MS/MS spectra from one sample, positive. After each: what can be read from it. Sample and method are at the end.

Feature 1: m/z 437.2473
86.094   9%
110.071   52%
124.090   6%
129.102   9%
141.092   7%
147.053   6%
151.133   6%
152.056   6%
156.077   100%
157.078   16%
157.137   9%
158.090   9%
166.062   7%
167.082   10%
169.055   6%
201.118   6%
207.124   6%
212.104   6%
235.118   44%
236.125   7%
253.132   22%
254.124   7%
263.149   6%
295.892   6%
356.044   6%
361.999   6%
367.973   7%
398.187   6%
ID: Ion formula probably C20H33N6O5+. Elutes at 111 s.
Peaks:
110.071 C5H8N3+
152.056 C5H6N5O+
156.077 C6H10N3O2+
166.062 C7H8N3O2+
167.082 C8H11N2O2+
207.124 C10H15N4O+
212.104 C9H14N3O3+
235.118 C11H15N4O2+
236.125 C8H18N3O5+
253.132 C13H19NO4+•
254.124 C10H16N5O3+

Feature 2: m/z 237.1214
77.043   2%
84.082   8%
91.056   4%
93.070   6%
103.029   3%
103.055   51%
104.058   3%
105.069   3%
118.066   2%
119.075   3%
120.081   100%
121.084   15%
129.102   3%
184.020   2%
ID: Ion C12H17N2O3+, likely [M+H]+ of C12H16N2O3; structure open. Class: Carboxylic acids and derivatives. This scan alone may not settle the call. Elutes at 122 s.
Peaks:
93.070 C7H9+
103.055 C8H7+
120.081 C8H10N+

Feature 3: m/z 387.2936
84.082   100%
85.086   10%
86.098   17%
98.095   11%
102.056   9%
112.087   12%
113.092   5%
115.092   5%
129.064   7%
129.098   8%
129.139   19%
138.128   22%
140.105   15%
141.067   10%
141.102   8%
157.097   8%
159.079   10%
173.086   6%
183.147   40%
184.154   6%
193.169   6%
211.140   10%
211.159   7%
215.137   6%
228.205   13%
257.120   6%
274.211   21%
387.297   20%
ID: Ion formula probably C19H39N4O4+. This scan alone may not settle the call. Elutes at 123 s.

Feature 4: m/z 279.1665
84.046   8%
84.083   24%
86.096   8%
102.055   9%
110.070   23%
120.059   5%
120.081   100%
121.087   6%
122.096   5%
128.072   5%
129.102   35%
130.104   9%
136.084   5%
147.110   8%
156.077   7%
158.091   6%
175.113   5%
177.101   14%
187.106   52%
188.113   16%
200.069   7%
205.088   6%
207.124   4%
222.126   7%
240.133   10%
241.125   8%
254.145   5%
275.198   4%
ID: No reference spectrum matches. No formula scored well. By mass alone: 102.055 C4H8NO2+. Elutes at 126 s.

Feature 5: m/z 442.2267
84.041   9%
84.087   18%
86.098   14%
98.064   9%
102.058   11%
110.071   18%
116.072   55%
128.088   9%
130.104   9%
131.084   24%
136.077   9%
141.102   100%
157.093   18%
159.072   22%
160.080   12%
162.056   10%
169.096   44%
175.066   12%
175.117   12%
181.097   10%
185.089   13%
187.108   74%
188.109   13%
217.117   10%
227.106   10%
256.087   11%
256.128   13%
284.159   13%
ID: Ion formula probably C19H32N5O7+. Elutes at 126 s.
Candidates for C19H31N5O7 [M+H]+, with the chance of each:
CC(N)C(=O)N1CCCC1C(=O)NC(CO)C(=O)N1CCCC1C(=O)NC(C)C(=O)O (in silico) 12%
other 88%
Peaks:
110.071 C5H8N3+
136.077 C8H10NO+
141.102 C7H13N2O+
169.096 C8H13N2O2+
181.097 C9H13N2O2+
187.108 C8H15N2O3+
217.117 C9H17N2O4+
227.106 C15H15O2+

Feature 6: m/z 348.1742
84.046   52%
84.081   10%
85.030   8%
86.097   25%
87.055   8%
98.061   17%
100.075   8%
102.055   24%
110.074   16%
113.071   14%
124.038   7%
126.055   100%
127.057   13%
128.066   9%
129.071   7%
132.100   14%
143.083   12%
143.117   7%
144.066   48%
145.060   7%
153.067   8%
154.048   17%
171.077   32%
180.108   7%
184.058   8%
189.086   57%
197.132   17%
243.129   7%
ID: [M+H]+ of C14H25N3O7; a weak lead is Ser-Glu-Ile, CCC(C)C(NC(=O)C(CCC(=O)O)NC(=O)C(N)CO)C(=O)O or something close to it. Elutes at 129 s.
Candidates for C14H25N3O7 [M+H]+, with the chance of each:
Ser-Glu-Leu, CC(C)CC(NC(=O)C(CCC(=O)O)NC(=O)C(N)CO)C(=O)O 12%
Ser-Glu-Ile, CCC(C)C(NC(=O)C(CCC(=O)O)NC(=O)C(N)CO)C(=O)O 10%
other 78%
Peaks:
84.081 C5H10N+
86.097 C5H12N+
87.055 C3H7N2O+
98.061 C5H8NO+
100.075 C5H10NO+
102.055 C4H8NO2+
113.071 C5H9N2O+
126.055 C6H8NO2+
129.071 C10H9+
143.117 C7H15N2O+
144.066 C6H10NO3+
145.060 C5H9N2O3+
171.077 C7H11N2O3+
189.086 C7H13N2O4+

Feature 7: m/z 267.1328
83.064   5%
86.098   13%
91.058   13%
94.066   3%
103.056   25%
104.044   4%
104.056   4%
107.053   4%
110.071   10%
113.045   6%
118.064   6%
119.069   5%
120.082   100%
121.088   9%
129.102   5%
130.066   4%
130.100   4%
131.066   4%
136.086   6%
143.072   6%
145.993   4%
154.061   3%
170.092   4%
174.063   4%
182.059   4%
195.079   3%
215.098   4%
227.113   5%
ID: Ion formula probably C13H19N2O4+. Class: Carboxylic acids and derivatives. Elutes at 129 s.
Peaks:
118.064 C8H8N+
120.082 C8H10N+

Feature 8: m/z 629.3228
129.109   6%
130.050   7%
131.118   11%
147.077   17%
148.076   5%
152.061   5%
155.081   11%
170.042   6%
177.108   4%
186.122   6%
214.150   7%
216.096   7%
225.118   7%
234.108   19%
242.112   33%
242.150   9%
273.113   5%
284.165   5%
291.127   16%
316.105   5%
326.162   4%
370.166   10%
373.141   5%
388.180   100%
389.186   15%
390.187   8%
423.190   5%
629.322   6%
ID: Ion C26H45N8O10+, likely [M+H]+ of C26H44N8O10; structure open. Elutes at 130 s.
Peaks:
130.050 C5H8NO3+
131.118 C6H15N2O+
147.077 C5H11N2O3+
148.076 C9H10NO+
155.081 C7H11N2O2+
234.108 C8H16N3O5+
242.112 C8H14N6O3+•
242.150 C11H20N3O3+
284.165 C18H22NO2+
291.127 C8H17N7O5+•
370.166 C10H24N7O8+
373.141 C8H21N8O9+
629.322 C26H45N8O10+ precursor

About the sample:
Sample origin: Mus musculus
Acquired on: maXis 4G
Material: duodenum
Extract: methanol-water (7:3)
Treatment: vehicle
Study: Bile acids gavage experiment
MassIVE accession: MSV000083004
